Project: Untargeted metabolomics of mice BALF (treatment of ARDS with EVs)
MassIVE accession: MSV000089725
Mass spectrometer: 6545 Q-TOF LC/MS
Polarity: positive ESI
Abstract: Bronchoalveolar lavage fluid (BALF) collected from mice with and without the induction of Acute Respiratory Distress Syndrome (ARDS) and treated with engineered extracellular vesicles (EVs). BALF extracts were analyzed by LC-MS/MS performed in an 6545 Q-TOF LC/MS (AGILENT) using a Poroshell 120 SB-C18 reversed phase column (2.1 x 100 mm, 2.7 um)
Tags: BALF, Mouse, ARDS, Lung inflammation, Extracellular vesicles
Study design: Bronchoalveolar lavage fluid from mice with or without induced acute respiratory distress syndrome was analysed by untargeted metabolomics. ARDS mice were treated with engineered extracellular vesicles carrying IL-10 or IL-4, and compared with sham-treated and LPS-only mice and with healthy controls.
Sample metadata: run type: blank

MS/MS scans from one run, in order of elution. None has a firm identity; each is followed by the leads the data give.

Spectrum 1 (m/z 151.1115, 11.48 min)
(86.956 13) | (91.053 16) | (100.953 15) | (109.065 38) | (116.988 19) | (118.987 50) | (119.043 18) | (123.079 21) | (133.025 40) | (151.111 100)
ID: Best ion formula, uncertain: C10H15O+.

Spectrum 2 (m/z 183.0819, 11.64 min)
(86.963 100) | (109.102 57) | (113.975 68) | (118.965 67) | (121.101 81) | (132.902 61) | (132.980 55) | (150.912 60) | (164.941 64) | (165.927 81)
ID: Formula: undetermined. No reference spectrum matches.

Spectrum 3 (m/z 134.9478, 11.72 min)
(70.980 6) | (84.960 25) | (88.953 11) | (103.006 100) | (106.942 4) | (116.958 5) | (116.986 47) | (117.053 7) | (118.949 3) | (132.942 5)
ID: Reads as inorganic or metal-containing ion.
